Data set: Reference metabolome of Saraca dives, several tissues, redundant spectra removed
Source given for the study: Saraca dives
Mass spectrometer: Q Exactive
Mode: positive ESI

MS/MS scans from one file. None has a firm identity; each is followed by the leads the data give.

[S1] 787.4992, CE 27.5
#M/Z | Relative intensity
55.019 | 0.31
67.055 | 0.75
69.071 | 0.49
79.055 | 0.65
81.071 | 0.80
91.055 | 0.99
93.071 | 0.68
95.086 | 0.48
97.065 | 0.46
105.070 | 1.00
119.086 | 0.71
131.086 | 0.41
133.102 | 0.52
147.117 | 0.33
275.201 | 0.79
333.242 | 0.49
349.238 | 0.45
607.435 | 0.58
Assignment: Neutral losses: C6H12O6 to 607.435. Fragments with one fitting formula: 147.117 C11H15+, 133.102 C10H13+, 131.086 C10H11+, 119.086 C9H11+, 105.070 C8H9+, 97.065 C6H9O+, 95.086 C7H11+, 93.071 C7H9+, 91.055 C7H7+. Possible markers: 91.055 (benzyl or tropylium).

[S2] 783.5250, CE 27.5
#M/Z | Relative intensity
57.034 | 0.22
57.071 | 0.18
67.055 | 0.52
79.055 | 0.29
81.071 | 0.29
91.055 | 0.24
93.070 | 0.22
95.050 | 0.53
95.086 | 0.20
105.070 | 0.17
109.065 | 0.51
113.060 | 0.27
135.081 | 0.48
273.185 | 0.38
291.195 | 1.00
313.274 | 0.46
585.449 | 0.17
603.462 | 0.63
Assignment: Neutral losses: C6H12O6 to 603.462. Fragments with one fitting formula: 135.081 C9H11O+, 113.060 C6H9O2+, 109.065 C7H9O+, 105.070 C8H9+, 95.086 C7H11+, 95.050 C6H7O+, 93.070 C7H9+.

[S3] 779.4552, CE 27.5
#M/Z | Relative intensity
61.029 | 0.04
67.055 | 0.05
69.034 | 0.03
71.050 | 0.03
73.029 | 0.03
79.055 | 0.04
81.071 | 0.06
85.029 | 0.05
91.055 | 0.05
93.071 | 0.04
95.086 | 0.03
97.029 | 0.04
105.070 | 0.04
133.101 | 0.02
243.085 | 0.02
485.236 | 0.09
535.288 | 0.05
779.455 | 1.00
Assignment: Fragments with one fitting formula: 133.101 C10H13+, 105.070 C8H9+, 95.086 C7H11+, 93.071 C7H9+, 91.055 C7H7+, 85.029 C4H5O2+. Possible markers: 91.055 (benzyl or tropylium).

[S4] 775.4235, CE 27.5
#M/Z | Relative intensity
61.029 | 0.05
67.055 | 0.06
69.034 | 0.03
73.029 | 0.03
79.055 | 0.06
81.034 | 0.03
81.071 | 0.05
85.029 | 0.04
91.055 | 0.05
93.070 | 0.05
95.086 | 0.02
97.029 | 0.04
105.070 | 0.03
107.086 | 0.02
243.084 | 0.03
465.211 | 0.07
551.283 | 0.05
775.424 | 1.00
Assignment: Fragments with one fitting formula: 107.086 C8H11+, 105.070 C8H9+, 97.029 C5H5O2+, 93.070 C7H9+, 91.055 C7H7+, 85.029 C4H5O2+. Possible markers: 91.055 (benzyl or tropylium).

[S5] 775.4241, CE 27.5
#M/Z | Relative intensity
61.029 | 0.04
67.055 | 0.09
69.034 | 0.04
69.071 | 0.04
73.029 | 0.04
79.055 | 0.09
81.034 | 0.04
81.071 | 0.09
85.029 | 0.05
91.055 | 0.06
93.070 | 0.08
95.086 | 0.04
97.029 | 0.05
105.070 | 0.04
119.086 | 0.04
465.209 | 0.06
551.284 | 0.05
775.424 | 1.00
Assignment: Fragments with one fitting formula: 119.086 C9H11+, 105.070 C8H9+, 97.029 C5H5O2+, 95.086 C7H11+, 93.070 C7H9+, 91.055 C7H7+. Possible markers: 91.055 (benzyl or tropylium).

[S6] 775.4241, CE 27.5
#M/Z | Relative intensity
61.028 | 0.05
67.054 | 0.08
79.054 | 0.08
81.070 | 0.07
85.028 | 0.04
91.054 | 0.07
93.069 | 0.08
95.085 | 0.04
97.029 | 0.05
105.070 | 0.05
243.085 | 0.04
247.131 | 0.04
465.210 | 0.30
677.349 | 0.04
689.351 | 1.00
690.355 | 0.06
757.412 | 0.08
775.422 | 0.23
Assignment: Fragments with one fitting formula: 105.070 C8H9+, 81.070 C6H9+, 79.054 C6H7+, 67.054 C5H7+.

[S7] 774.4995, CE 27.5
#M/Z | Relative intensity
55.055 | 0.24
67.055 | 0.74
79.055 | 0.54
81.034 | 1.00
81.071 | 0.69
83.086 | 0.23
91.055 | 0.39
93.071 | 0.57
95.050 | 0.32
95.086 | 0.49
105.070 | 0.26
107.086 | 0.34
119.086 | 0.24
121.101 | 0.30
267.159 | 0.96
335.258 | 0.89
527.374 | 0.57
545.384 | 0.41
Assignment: Fragments with one fitting formula: 121.101 C9H13+, 119.086 C9H11+, 107.086 C8H11+, 105.070 C8H9+, 95.086 C7H11+, 95.050 C6H7O+, 93.071 C7H9+, 91.055 C7H7+. Possible markers: 91.055 (benzyl or tropylium).

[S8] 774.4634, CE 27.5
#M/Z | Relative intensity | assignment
55.055 | 0.22 | C4H7+
67.055 | 0.65 | C5H7+
69.071 | 0.28 | C5H9+
79.055 | 0.51 | C6H7+
81.071 | 1.00 | C6H9+
91.055 | 0.56 | C7H7+
93.071 | 0.45 | C7H9+
95.086 | 0.33 | C7H11+
105.070 | 0.56 | C8H9+
107.086 | 0.28 | C8H11+
119.086 | 0.45 | C9H11+
121.102 | 0.27 | C9H13+
123.117 | 0.23 | C9H15+
133.101 | 0.25 | C10H13+
147.117 | 0.64 | C11H15+
267.159 | 0.40 | C15H23O4+
285.170 | 0.47 | C15H25O5+
333.243 | 0.25 | C21H33O3+
Assignment: Ion C39H68NO14+, likely [M+NH4]+ of C39H64O14; structure open. Confidence 0.79.

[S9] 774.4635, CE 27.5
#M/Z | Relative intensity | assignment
55.055 | 0.50 | C4H7+
67.055 | 0.85 | C5H7+
69.071 | 0.47 | C5H9+
79.055 | 0.80 | C6H7+
81.034 | 1.00 | C5H5O+
81.071 | 0.97 | C6H9+
91.055 | 0.90 | C7H7+
93.070 | 0.76 | C7H9+
105.070 | 0.74 | C8H9+
107.086 | 0.54 | C8H11+
119.086 | 0.52 | C9H11+
193.123 | 0.65 | C12H17O2+
211.133 | 0.94 | C12H19O3+
275.201 | 0.53 | C18H27O2+
285.170 | 0.84 | C15H25O5+
349.237 | 0.52 | C21H33O4+
479.301 | 0.57 | C27H43O7+
559.364 | 0.56 | 
Assignment: Ion C39H68NO14+, likely [M+NH4]+ of C39H64O14; structure open. Confidence 0.81.

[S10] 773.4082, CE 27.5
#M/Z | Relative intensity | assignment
61.029 | 0.04 | C2H5O2+
67.055 | 0.09 | C5H7+
73.029 | 0.03 | C3H5O2+
79.055 | 0.08 | C6H7+
81.071 | 0.07 | C6H9+
85.029 | 0.04 | C4H5O2+
91.055 | 0.08 | C7H7+
93.070 | 0.08 | C7H9+
95.050 | 0.06 | C6H7O+
95.086 | 0.04 | C7H11+
97.029 | 0.04 | C5H5O2+
105.070 | 0.05 | C8H9+
113.060 | 0.04 | C6H9O2+
119.086 | 0.04 | C9H11+
331.189 | 0.04 | C18H28NaO4+
465.209 | 0.10 | C22H34NaO9+
549.267 | 0.07 | C27H42NaO10+
773.408 | 1.00 | C40H62NaO13+ (precursor)
Assignment: Ion formula probably C40H62NaO13+. Confidence 0.57.
Ranked candidates for C40H62O13 [M+Na]+: 0.18 C=C1CC2CCC(O)C=CC(O)C3OC4CCC(CC(=O)CC5C(CC6OC(CCC1O2)CC(C)C6=C)OC(CC(O)CO)C5OC)OC4C(O)C3O | 0.06 C=C1CC2CCC(=O)CC3OC4C(O)CC(CCC(O)CC(=O)CC5C(CC6OC(CCC1O2)CC(C)C6=C)OC(CC(O)CO)C5OC)OC4C3O | 0.76 other

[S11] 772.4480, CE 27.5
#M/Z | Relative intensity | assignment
67.055 | 0.39 | C5H7+
79.055 | 0.49 | C6H7+
81.071 | 0.41 | C6H9+
91.055 | 0.26 | C7H7+
93.070 | 0.52 | C7H9+
95.086 | 0.44 | C7H11+
105.070 | 0.26 | C8H9+
107.086 | 0.43 | C8H11+
119.086 | 0.23 | C9H11+
135.117 | 0.57 | C10H15+
145.101 | 0.39 | C11H13+
163.112 | 0.69 | C11H15O+
227.128 | 1.00 | C12H19O4+
275.201 | 0.22 | C18H27O2+
283.154 | 0.59 | C15H23O5+
349.237 | 0.34 | C21H33O4+
477.284 | 0.39 | C27H41O7+
557.348 | 0.41 | 
Assignment: Ion C39H66NO14+, likely [M+NH4]+ of C39H62O14; structure open. Confidence 0.82.

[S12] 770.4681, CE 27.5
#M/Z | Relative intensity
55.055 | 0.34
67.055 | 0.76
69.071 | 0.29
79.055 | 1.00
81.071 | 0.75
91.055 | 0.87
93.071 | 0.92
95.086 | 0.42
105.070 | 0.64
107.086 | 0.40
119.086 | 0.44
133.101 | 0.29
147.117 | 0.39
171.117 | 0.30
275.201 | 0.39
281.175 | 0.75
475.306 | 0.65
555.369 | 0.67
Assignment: Fragments with one fitting formula: 171.117 C13H15+, 147.117 C11H15+, 133.101 C10H13+, 119.086 C9H11+, 107.086 C8H11+, 105.070 C8H9+, 95.086 C7H11+, 93.071 C7H9+, 91.055 C7H7+. Possible markers: 91.055 (benzyl or tropylium).

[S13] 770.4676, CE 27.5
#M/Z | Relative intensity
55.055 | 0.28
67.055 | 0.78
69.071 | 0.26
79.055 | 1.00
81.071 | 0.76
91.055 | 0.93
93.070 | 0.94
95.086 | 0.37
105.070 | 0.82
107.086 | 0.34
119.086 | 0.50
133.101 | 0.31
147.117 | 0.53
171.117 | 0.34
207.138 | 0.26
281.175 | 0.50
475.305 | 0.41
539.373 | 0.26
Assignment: Fragments with one fitting formula: 171.117 C13H15+, 147.117 C11H15+, 133.101 C10H13+, 119.086 C9H11+, 107.086 C8H11+, 105.070 C8H9+, 95.086 C7H11+, 93.070 C7H9+, 91.055 C7H7+. Possible markers: 91.055 (benzyl or tropylium).

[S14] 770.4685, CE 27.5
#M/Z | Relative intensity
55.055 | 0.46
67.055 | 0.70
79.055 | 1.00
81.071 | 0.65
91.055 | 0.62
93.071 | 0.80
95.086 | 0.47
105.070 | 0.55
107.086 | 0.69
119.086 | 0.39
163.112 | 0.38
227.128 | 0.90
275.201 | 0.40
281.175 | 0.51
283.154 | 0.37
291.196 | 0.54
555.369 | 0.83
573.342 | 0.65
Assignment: Fragments with one fitting formula: 163.112 C11H15O+, 119.086 C9H11+, 107.086 C8H11+, 105.070 C8H9+, 95.086 C7H11+, 93.071 C7H9+, 91.055 C7H7+. Possible markers: 91.055 (benzyl or tropylium).

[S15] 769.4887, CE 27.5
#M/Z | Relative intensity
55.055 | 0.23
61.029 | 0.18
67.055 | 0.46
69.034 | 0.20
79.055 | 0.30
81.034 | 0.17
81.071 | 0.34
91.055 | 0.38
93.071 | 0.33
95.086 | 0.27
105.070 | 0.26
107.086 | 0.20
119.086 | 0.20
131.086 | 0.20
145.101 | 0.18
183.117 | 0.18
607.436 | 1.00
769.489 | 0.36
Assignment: Neutral losses: C6H10O5 to 607.436. Fragments with one fitting formula: 145.101 C11H13+, 131.086 C10H11+, 119.086 C9H11+, 107.086 C8H11+, 105.070 C8H9+, 95.086 C7H11+, 93.071 C7H9+, 91.055 C7H7+. Possible markers: 91.055 (benzyl or tropylium).

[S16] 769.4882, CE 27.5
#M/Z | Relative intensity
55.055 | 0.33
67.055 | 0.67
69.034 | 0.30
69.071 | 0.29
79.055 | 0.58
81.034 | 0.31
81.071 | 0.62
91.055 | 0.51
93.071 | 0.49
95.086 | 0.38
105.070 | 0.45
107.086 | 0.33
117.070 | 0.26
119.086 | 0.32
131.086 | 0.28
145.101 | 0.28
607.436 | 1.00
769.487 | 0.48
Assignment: Neutral losses: C6H10O5 to 607.436. Fragments with one fitting formula: 145.101 C11H13+, 131.086 C10H11+, 119.086 C9H11+, 117.070 C9H9+, 107.086 C8H11+, 105.070 C8H9+, 95.086 C7H11+, 93.071 C7H9+, 91.055 C7H7+. Possible markers: 91.055 (benzyl or tropylium).

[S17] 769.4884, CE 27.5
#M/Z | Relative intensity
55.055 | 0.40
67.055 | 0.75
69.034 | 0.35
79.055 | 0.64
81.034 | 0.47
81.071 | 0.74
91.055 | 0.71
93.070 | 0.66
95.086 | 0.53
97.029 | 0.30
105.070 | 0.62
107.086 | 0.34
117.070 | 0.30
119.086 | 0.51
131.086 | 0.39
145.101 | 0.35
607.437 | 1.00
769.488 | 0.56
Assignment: Neutral losses: C6H10O5 to 607.437. Fragments with one fitting formula: 145.101 C11H13+, 131.086 C10H11+, 119.086 C9H11+, 117.070 C9H9+, 107.086 C8H11+, 105.070 C8H9+, 97.029 C5H5O2+, 95.086 C7H11+, 93.070 C7H9+, 91.055 C7H7+. Possible markers: 91.055 (benzyl or tropylium).

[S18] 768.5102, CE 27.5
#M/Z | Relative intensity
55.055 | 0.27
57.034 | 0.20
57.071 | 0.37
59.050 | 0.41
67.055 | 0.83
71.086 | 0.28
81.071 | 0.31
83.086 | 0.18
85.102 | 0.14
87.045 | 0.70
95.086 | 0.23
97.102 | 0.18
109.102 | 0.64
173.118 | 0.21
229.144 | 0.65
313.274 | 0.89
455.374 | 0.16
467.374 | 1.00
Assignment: Fragments with one fitting formula: 173.118 C9H17O3+, 109.102 C8H13+, 97.102 C7H13+, 95.086 C7H11+.

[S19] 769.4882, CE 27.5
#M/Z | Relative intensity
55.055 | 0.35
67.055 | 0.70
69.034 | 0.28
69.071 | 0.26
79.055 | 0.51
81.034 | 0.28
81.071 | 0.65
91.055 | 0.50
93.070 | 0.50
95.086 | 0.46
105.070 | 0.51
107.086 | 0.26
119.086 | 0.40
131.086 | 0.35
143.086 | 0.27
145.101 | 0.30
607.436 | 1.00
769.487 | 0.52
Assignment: Neutral losses: C6H10O5 to 607.436. Fragments with one fitting formula: 145.101 C11H13+, 143.086 C11H11+, 131.086 C10H11+, 119.086 C9H11+, 107.086 C8H11+, 105.070 C8H9+, 95.086 C7H11+, 93.070 C7H9+, 91.055 C7H7+. Possible markers: 91.055 (benzyl or tropylium).

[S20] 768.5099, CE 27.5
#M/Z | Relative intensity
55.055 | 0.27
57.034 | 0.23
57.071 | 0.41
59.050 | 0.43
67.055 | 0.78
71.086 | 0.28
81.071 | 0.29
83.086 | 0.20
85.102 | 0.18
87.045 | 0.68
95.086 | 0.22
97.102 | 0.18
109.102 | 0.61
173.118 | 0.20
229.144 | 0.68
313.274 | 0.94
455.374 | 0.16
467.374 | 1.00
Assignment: Fragments with one fitting formula: 173.118 C9H17O3+, 109.102 C8H13+, 97.102 C7H13+, 95.086 C7H11+.

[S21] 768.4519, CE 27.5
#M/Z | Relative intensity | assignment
55.055 | 0.24 | C4H7+
67.055 | 0.48 | C5H7+
69.071 | 0.27 | C5H9+
79.055 | 0.59 | C6H7+
81.071 | 0.43 | C6H9+
91.055 | 0.46 | C7H7+
93.071 | 0.50 | C7H9+
95.050 | 0.17 | C6H7O+
95.086 | 0.25 | C7H11+
105.070 | 0.36 | C8H9+
107.086 | 0.19 | C8H11+
119.086 | 0.25 | C9H11+
147.117 | 0.22 | C11H15+
207.138 | 0.16 | C13H19O2+
281.175 | 0.52 | C16H25O4+
291.195 | 0.74 | C18H27O3+
365.233 | 0.27 | C21H33O5+
571.363 | 1.00 | C34H51O7+
Assignment: Ion C40H66NO13+, likely [M+NH4]+ of C40H62O13; structure open. Confidence 0.77.

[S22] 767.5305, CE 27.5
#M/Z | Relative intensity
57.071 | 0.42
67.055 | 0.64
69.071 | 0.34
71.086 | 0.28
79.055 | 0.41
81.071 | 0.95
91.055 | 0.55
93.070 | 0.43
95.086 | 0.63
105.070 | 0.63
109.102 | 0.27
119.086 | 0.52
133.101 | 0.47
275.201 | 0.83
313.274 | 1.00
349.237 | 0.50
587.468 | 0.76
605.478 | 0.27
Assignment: Neutral losses: C6H10O5 to 605.478, C6H12O6 to 587.468. Fragments with one fitting formula: 133.101 C10H13+, 119.086 C9H11+, 109.102 C8H13+, 105.070 C8H9+, 95.086 C7H11+, 93.070 C7H9+, 91.055 C7H7+. Possible markers: 91.055 (benzyl or tropylium).

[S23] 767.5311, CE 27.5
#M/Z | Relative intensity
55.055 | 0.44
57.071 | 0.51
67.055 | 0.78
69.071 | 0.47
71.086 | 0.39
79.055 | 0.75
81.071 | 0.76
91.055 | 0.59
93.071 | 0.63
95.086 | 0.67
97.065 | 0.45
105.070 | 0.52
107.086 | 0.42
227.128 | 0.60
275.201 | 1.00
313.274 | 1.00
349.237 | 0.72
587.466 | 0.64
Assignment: Neutral losses: C6H12O6 to 587.466. Fragments with one fitting formula: 107.086 C8H11+, 105.070 C8H9+, 97.065 C6H9O+, 95.086 C7H11+, 93.071 C7H9+, 91.055 C7H7+. Possible markers: 91.055 (benzyl or tropylium).

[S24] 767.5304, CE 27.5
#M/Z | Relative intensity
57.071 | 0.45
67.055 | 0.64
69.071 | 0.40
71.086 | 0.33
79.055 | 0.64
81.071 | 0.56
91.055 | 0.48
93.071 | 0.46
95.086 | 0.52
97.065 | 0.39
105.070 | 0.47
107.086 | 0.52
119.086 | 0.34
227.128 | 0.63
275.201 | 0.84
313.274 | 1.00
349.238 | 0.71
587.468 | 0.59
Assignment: Neutral losses: C6H12O6 to 587.468. Fragments with one fitting formula: 119.086 C9H11+, 107.086 C8H11+, 105.070 C8H9+, 97.065 C6H9O+, 95.086 C7H11+, 93.071 C7H9+.

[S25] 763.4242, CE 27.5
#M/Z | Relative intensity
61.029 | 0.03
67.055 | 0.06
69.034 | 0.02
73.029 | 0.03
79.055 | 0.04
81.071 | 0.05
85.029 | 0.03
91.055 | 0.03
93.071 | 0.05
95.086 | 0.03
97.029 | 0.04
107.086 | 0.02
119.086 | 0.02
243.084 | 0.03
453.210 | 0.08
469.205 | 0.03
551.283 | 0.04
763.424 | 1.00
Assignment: Fragments with one fitting formula: 119.086 C9H11+, 97.029 C5H5O2+, 95.086 C7H11+, 91.055 C7H7+. Possible markers: 91.055 (benzyl or tropylium).
